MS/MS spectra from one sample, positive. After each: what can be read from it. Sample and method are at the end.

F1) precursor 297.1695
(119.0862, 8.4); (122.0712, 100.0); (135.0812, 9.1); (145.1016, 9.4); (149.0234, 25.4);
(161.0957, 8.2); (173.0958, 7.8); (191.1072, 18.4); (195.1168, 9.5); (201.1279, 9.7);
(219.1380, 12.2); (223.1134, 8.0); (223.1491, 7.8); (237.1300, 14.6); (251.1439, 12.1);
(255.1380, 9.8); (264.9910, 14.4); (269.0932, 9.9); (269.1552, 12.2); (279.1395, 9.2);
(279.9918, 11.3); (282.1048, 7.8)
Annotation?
Ion formula probably C16H25O5+. This spectrum alone may not be enough to confirm it. Elutes at 11.6 min.

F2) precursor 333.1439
(188.1069, 6.4) C12H14NO+; (201.0666, 4.1) C11H9N2O2+; (219.0766, 7.7) C11H11N2O3+; (227.1205, 4.2); (228.0895, 6.6);
(228.1031, 4.7); (229.0982, 4.1); (231.1176, 4.0); (241.0985, 12.2); (255.1132, 32.5) C15H15N2O2+ loss of C2H6O3;
(256.0967, 17.2) C15H14NO3+ loss of C2H7NO2; (259.1089, 17.9); (260.1286, 8.9) C15H18NO3+ loss of C2H3NO2; (273.1234, 100.0) C15H17N2O3+ loss of C2H4O2; (273.1468, 5.0);
(283.1075, 31.3) C16H15N2O3+ loss of CH6O2; (284.0917, 6.5) C16H14NO4+ loss of CH7NO; (287.1376, 6.3); (288.1230, 31.2) C16H18NO4+ loss of CH3NO; (301.1180, 84.9) C16H17N2O4+ loss of CH4O;
(315.1321, 10.0)
Which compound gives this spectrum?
Ion C17H21N2O5+, likely [M+H]+ of C17H20N2O5; structure open. Elutes at 9.6 min.

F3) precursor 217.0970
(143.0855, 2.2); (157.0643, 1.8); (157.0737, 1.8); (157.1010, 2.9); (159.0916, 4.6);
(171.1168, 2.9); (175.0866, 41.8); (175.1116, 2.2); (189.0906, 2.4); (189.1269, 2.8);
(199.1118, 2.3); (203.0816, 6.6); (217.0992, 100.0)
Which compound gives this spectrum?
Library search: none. Tentative formulas, best first: C12H13N2O2+, score 0.72. Assuming C12H13N2O2+: fragment formulas: 203.0816 C11H11N2O2+, 175.0866 C10H11N2O+, 159.0916 C10H11N2+, 157.0643 C11H9O+, 143.0855 C11H11+. Precursor loses C2H2O to 175.0866. Elutes at 11.5 min.

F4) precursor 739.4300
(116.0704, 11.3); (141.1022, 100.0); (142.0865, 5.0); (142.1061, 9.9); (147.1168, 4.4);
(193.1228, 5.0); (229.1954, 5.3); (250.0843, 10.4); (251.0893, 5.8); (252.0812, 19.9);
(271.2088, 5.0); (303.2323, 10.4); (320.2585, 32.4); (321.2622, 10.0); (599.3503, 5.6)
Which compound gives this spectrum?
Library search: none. No formula scored well. By mass alone: 142.0865 C7H12NO2+, 141.1022 C7H13N2O+, 116.0704 C5H10NO2+. Elutes at 14.5 min.

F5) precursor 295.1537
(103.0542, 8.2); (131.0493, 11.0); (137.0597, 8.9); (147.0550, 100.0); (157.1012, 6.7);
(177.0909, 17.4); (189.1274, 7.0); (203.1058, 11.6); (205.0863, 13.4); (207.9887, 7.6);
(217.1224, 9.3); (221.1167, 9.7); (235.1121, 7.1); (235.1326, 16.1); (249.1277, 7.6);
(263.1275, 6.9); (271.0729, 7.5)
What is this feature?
Ion formula probably C16H23O5+. Another ion of the same compound would help confirm this. Elutes at 11.3 min.

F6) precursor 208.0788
(124.0755, 6.5) C7H10NO+ loss of C4H4S; (150.0265, 5.2); (166.1227, 16.3); (179.9936, 30.5); (180.0405, 7.4);
(190.0327, 22.8); (190.0685, 100.0) C11H12NS+ loss of H2O; (193.1012, 8.0); (208.0749, 20.8)
Identity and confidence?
Ion C11H14NOS+, likely [M+H]+ of C11H13NOS; structure open. Likely class: Benzothiazoles. Elutes at 11.3 min.

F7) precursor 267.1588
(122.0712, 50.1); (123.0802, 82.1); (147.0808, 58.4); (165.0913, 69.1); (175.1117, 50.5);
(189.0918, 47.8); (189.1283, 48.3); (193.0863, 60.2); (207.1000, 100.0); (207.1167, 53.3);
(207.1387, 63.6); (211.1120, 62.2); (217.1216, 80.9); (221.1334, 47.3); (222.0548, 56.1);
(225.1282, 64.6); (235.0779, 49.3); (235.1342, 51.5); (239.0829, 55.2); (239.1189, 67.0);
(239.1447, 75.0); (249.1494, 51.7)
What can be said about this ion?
The ion is C15H23O4+. Elutes at 10.8 min.

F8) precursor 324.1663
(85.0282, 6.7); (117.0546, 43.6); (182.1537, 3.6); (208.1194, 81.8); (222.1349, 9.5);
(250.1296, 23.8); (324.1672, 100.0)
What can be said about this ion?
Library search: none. No formula scored well. By mass alone: 117.0546 C5H9O3+, 85.0282 C4H5O2+. Elutes at 6.4 min.

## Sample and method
Source given for the study: environmental samples
MS platform: Q Exactive
Preparation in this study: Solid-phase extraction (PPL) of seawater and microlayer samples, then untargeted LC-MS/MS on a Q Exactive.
Sample: material: total organic matter; setting: seaspray mesocosm; extract: solid-phase extraction (PPL)
Dataset: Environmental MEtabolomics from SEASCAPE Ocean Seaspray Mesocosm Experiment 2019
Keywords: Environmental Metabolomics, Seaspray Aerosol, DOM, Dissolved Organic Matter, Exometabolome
